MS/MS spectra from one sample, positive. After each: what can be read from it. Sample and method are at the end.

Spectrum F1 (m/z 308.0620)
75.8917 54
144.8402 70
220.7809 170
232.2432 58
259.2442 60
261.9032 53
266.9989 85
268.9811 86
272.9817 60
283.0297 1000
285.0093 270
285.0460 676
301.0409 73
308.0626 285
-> Reads as metal adduct ion. Elutes at 15.4 min.

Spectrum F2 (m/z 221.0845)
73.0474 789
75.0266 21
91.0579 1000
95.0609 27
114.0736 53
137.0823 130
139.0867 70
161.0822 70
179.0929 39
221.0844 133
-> Reads as metal adduct ion. Elutes at 15.5 min.

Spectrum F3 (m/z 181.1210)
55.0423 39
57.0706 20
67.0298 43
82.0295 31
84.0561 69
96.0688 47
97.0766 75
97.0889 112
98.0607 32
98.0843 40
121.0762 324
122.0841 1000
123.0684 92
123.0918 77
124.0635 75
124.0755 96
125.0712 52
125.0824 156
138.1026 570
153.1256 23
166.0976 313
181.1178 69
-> Fragments with one fitting formula: 166.0976 C8H12N3O+, 138.1026 C7H12N3+, 125.0824 C5H9N4+, 125.0712 C6H9N2O+, 123.0918 C7H11N2+, 121.0762 C7H9N2+, 84.0561 C3H6N3+. Formula: undetermined. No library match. Elutes at 15.5 min.

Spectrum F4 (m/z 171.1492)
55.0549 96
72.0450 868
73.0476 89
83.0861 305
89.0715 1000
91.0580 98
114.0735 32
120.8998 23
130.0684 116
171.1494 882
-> C9H19N2O+; most likely C9H18N2O as [M+H]+. No structure assigned. Elutes at 15.6 min.
Candidates for C9H18N2O [M+H]+, with the chance of each: 3-Cyclohexyl-1,1-dimethylurea, CN(C)C(=O)NC1CCCCC1: 0.15; not listed: 0.85
Peaks: 55.0549 C4H7+ (C5H12N2O lost); 72.0450 C3H6NO+ (C6H13N lost); 83.0861 C6H11+ (C3H8N2O lost); 89.0715 C3H9N2O+ (C6H10 lost); 171.1494 precursor

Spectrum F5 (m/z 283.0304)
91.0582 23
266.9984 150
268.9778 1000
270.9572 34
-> Reads as inorganic or metal-containing ion. Elutes at 15.6 min.

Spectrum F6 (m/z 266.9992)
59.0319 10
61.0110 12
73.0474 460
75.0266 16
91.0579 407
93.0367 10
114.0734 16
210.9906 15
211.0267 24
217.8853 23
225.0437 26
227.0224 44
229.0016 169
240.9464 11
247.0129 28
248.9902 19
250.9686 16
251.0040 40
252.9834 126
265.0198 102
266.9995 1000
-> Reads as metal adduct ion. Elutes at 15.7 min.

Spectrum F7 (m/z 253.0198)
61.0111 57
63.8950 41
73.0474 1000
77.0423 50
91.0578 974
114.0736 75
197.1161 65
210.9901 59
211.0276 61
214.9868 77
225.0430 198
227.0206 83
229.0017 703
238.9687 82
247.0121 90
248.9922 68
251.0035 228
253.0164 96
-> Probably not a sample metabolite as such: iron adduct ion, FeC7H17O4S+. Elutes at 15.7 min.

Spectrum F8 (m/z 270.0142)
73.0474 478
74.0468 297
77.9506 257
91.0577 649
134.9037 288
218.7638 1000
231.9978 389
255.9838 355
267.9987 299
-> Reads as siloxane background ion. A better scan would help confirm this. Elutes at 15.8 min.

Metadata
Organism or sample type: Ulva
Mass spectrometer: Q Exactive HF
Preparation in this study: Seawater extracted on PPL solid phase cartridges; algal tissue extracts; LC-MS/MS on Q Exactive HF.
Material: algal tissue extract
Setting: kelp forest site 2
Dataset: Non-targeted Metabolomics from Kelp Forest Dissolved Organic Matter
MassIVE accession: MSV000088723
